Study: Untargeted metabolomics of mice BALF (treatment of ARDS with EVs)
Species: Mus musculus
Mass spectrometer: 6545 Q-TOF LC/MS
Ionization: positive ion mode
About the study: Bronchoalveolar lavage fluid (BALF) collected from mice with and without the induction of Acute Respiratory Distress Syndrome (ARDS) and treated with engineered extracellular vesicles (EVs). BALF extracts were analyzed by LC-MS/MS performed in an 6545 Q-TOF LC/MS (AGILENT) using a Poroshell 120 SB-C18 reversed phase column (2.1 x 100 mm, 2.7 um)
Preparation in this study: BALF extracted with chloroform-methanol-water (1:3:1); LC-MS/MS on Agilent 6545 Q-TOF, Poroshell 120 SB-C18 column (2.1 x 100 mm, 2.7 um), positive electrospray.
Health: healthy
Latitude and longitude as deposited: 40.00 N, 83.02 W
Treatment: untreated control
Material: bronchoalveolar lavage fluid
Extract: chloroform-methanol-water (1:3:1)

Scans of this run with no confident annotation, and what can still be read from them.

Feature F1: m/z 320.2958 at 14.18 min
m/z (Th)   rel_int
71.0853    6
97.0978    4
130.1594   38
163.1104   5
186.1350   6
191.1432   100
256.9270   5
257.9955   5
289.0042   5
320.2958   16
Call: Likely formula C21H37NO ([M+H]+, ion C21H38NO+). Likely class: Benzene and substituted derivatives. Confidence 0.74.
Peak assignments: 320.2958 precursor; 191.1432 C13H19O+ (loss of C8H19N); 130.1594 C8H20N+ (loss of C13H18O); 71.0853 C5H11+

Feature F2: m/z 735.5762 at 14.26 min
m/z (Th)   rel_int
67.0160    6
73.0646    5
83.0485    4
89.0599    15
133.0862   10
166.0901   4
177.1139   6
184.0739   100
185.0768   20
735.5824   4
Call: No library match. No confident formula.

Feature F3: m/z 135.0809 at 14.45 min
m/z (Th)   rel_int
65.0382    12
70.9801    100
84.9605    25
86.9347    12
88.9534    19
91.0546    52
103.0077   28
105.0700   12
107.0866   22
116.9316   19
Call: Likely formula C9H10O ([M+H]+, ion C9H11O+). Some main peaks are unassigned, so the spectrum may be mixed.

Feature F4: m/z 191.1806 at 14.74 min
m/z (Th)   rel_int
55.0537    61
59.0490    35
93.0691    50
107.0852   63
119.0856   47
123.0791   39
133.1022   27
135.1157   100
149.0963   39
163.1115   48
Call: Composition C14H23+; not identified further.

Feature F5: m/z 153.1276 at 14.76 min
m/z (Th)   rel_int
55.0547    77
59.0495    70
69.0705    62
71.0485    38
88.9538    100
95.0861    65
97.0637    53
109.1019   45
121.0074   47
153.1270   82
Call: Composition C10H17O+; not identified further.

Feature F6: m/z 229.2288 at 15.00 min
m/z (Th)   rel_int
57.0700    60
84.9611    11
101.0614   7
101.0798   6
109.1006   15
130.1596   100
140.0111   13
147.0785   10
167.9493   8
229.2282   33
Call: Likely formula C13H28N2O ([M+H]+, ion C13H29N2O+). Confidence 0.77.
Peak assignments: 229.2282 precursor; 130.1596 C8H20N+ (loss of C5H9NO); 109.1006 C8H13+ (loss of C5H16N2O); 57.0700 C4H9+ (loss of C9H20N2O)

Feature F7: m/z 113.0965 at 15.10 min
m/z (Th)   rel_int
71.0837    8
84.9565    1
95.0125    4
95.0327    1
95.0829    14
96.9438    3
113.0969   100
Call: Likely formula C7H12O ([M+H]+, ion C7H13O+).

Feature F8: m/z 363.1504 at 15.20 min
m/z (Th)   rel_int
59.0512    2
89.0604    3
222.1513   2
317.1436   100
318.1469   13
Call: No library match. Candidate ion formulas, none certain: C17H23N4O3S+ (score 0.44, explains 53%). Losses from the precursor: CH2O2 to 317.1436.

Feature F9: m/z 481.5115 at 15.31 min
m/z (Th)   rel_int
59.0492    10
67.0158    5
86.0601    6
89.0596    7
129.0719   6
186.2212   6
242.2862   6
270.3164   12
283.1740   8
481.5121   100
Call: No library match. No confident formula.

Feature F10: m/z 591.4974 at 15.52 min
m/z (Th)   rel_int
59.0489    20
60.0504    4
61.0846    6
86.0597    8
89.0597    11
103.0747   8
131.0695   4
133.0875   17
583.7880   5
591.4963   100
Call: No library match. No confident formula.

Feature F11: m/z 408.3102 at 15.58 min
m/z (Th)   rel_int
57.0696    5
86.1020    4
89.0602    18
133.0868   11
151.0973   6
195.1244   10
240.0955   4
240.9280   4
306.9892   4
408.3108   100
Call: Likely formula C22H43NO4 ([M+Na]+, ion C22H43NNaO4+). Likely class: Carboxylic acids and derivatives. Confidence 0.82.
Peak assignments: 408.3108 precursor; 151.0973 C6H15O4+; 57.0696 C4H9+

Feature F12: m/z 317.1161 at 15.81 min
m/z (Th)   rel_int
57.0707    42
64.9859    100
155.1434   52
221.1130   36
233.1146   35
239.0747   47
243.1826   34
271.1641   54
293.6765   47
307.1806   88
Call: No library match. No confident formula.

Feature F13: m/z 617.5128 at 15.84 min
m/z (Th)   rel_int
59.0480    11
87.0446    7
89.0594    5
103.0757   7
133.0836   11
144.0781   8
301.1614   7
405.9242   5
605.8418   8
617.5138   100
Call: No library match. No confident formula.

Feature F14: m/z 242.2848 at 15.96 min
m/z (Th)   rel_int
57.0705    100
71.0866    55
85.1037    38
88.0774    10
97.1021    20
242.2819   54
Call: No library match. No confident formula.

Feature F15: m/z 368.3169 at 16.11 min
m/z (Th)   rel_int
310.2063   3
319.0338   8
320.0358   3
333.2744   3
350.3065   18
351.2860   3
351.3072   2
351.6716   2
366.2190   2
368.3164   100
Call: Ion formula probably C22H42NO3+.
